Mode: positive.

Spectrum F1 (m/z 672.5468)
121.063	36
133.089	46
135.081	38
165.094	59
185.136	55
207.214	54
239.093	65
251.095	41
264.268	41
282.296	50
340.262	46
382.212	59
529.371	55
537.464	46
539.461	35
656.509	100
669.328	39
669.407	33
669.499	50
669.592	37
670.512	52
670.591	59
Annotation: Tentative composition C38H74NO8+. A better scan would help confirm this. Elutes at 705 s.

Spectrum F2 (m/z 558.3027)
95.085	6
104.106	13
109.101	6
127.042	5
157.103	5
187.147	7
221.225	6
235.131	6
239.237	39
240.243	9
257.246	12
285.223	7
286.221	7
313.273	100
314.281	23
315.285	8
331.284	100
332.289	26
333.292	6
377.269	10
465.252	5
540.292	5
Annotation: Tentative composition C25H49O11S+. The selected precursor is its M+1 isotope peak. (p = 0.53). Elutes at 361 s.

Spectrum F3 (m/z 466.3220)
133.101	8 = C10H13+
143.084	8 = C11H11+
147.117	9 = C11H15+
183.117	9 = C14H15+
185.098	8 = C13H13O+
185.132	9 = C14H17+
194.107	8
209.130	11 = C16H17+
211.146	11 = C16H19+
213.162	13 = C16H21+
225.164	13 = C17H21+
227.141	14 = C16H19O+
227.186	15
293.224	9
295.247	8
319.240	11 = C24H31+
337.253	17 = C24H33O+
412.285	100 = C26H38NO3+
413.290	46
430.296	60 = C26H40NO4+
431.300	26
448.307	22 = C26H42NO5+
Annotation: Likely glycocholic acid, CC(CCC(=O)NCC(=O)O)C1CCC2C3C(O)CC4CC(O)CCC4(C)C3CC(O)C12C (C26H43NO6, [M+H]+). Class: Steroids and steroid derivatives. (p = 0.87). Elutes at 224 s.
Possible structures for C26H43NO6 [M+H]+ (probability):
  glycocholic acid, CC(CCC(=O)NCC(=O)O)C1CCC2C3C(O)CC4CC(O)CCC4(C)C3CC(O)C12C (0.87)
  not listed (0.13)

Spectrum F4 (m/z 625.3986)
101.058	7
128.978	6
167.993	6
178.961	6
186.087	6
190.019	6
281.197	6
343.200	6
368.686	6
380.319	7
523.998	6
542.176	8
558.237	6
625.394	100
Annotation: Tentative composition C32H58NaO10+. Another ion of the same compound would help confirm this. Elutes at 400 s.

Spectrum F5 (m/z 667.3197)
421.246	6
465.230	8
466.234	11
492.213	6
503.238	22
504.252	13
521.255	6 = C32H33N4O3+
536.314	8 = C36H42NO3+
547.237	8 = C33H31N4O4+
563.300	18
564.304	7
565.243	10 = C33H33N4O5+
566.253	7 = C35H36NO6+
580.303	22
581.305	9
590.280	7
591.287	7
607.294	11 = C36H39N4O5+
621.306	7 = C37H41N4O5+
649.296	17 = C38H41N4O6+
650.302	11
667.314	100 = C38H43N4O7+ precursor
Annotation: Tentative composition C38H43N4O7+. (p = 0.55). Elutes at 673 s.

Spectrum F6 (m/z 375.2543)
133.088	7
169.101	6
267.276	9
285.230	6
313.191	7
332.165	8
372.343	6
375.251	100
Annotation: Tentative composition C21H36NaO4+. Another ion of the same compound would help confirm this. Elutes at 467 s.

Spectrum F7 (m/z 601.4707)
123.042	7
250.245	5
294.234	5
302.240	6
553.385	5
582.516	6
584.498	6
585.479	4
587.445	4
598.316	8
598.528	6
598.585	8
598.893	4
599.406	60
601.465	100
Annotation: Tentative composition C32H66NaO8+. Another ion of the same compound would help confirm this. Elutes at 691 s.

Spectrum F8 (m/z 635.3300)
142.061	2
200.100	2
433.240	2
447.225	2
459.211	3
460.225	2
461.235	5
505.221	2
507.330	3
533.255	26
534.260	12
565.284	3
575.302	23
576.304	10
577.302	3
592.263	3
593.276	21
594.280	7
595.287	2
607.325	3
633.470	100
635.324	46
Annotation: Tentative composition C38H43N4O5+. A better scan would help confirm this. Elutes at 712 s.

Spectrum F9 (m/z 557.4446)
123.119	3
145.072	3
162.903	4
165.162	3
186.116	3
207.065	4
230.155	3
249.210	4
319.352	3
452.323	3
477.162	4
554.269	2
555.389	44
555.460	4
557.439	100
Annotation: Tentative composition C30H62NaO7+. Another ion of the same compound would help confirm this. Elutes at 694 s.

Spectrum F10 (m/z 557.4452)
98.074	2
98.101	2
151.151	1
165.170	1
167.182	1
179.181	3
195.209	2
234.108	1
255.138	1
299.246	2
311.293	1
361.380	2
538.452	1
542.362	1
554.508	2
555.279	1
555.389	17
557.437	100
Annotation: Tentative composition C30H62NaO7+. Another ion of the same compound would help confirm this. Elutes at 696 s.

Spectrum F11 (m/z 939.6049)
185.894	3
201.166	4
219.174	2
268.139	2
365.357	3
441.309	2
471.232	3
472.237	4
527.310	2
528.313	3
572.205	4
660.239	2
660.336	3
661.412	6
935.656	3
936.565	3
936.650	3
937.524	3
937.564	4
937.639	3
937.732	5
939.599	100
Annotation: Tentative composition C56H84NaO10+. A better scan would help confirm this. Elutes at 712 s.

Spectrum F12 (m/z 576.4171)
121.066	44 = C8H9O+
133.085	33 = C6H13O3+
147.077	16
149.098	27 = C10H13O+
165.085	14
177.112	44 = C8H17O4+
221.135	27 = C17H17+
277.210	17
279.155	12
321.244	14
447.256	33 = C22H39O9+
448.256	20 = C21H38NO9+
554.299	18
559.384	100 = C30H55O9+
560.383	34 = C29H54NO9+
561.389	34
Annotation: Tentative composition C30H58NO9+. A better scan would help confirm this. (p = 0.87). Elutes at 411 s.

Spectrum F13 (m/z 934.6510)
219.178	24
293.290	18
415.178	87
416.185	30 = C26H26NO4+
471.239	95 = C27H35O7+
472.241	47
477.279	19 = C34H37O2+
527.300	71 = C31H43O7+
528.307	55 = C34H42NO4+
563.233	27
583.374	30 = C39H51O4+
619.288	19
639.432	19 = C39H59O7+
675.346	26
694.353	20 = C39H52NO10+
732.411	27
749.430	19 = C44H61O10+
750.430	30
805.498	36 = C48H69O10+
861.543	18 = C52H77O10+
931.641	21
934.640	100 = C56H88NO10+ precursor
Annotation: Tentative composition C56H88NO10+. Another ion of the same compound would help confirm this. (p = 0.77). Elutes at 713 s.

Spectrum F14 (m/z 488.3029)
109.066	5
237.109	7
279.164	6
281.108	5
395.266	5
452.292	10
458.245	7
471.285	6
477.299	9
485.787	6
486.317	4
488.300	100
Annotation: Tentative composition C26H43NNaO6+. A better scan would help confirm this. Elutes at 232 s.

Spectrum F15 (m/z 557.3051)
145.101	9 = C11H13+
189.166	8
215.234	10
221.229	9 = C16H29+
239.238	38 = C16H31O+
240.242	7
257.250	12 = C16H33O2+
258.257	9
267.197	9 = C16H27O3+
285.222	13
286.241	8
312.174	11
313.273	100 = C19H37O3+
314.278	36
330.847	11
331.282	46 = C19H39O4+
332.291	22
377.269	14
466.240	8
539.287	14 = C25H47O10S+
549.293	10
Annotation: C25H49O11S+; most likely C25H48O11S as [M+H]+. No structure assigned. Class: Glycerolipids. A better scan would help confirm this. (p = 0.83). Elutes at 346 s.

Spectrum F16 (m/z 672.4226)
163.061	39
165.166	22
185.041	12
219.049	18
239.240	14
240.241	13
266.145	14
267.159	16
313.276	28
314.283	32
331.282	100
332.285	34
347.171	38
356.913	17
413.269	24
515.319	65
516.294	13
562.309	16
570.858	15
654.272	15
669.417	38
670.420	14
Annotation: Tentative composition C31H62NO14+. Elutes at 366 s.

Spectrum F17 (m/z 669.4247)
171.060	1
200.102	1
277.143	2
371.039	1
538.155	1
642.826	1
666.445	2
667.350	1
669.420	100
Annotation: Tentative composition C34H62NaO11+. Another ion of the same compound would help confirm this. Elutes at 407 s.

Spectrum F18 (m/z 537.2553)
409.236	8
421.197	8
435.182	4 = C27H23N4O2+
435.217	4 = C28H27N4O+
436.226	5
437.229	10
438.240	3 = C30H32NO2+
449.195	13 = C28H25N4O2+
450.203	5 = C30H28NO3+
451.204	3 = C29H27N2O3+
464.212	3
465.265	3 = C30H33N4O+
480.206	2
481.254	3
482.259	3
507.237	4 = C31H31N4O3+
508.218	4 = C31H30N3O4+
509.252	21 = C31H33N4O3+
510.256	14
511.262	4
535.235	11
537.249	100 = C32H33N4O4+ precursor
Annotation: Tentative composition C32H33N4O4+. A better scan would help confirm this. (p = 0.60). Elutes at 549 s.

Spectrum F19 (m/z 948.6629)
319.250	8 = C17H35O5+
337.250	17
362.159	7
412.283	36
413.288	11
430.298	33
431.300	12
448.303	18
459.191	7
466.318	25
467.320	7
483.340	11
483.416	6
488.300	100
489.296	24
504.265	6
718.435	9 = C38H60N3O10+
735.891	7
931.622	18 = C52H87N2O12+
932.630	19 = C51H86N3O12+
933.629	9
948.666	8
Annotation: [2M+NH4]+ of C26H43NO6; a weak lead is glycocholic acid, CC(CCC(=O)NCC(=O)O)C1CCC2C3C(O)CC4CC(O)CCC4(C)C3CC(O)C12C or something close to it. Another ion of the same compound would help confirm this. (p = 0.66). Elutes at 253 s.

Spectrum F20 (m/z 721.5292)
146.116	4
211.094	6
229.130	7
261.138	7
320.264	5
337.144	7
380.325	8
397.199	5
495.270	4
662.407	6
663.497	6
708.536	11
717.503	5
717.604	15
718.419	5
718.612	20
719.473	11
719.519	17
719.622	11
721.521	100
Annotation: Tentative composition C40H74NaO9+. Another ion of the same compound would help confirm this. Elutes at 698 s.

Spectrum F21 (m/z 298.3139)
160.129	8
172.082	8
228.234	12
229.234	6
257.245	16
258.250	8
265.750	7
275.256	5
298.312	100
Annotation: The ion is C19H40NO+. A better scan would help confirm this. Elutes at 599 s.

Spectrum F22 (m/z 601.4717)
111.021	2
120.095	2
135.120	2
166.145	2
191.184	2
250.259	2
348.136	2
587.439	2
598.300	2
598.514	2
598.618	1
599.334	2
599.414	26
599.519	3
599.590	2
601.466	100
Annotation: Tentative composition C32H66NaO8+. Another ion of the same compound would help confirm this. Elutes at 693 s.

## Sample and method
Sample origin: Cyanobacteria
Mass spectrometer: maXis
Preparation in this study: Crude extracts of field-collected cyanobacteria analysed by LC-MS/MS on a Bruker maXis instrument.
Run details: method: maXis LC-MS/MS; material: field-collected marine cyanobacteria crude extract
Study: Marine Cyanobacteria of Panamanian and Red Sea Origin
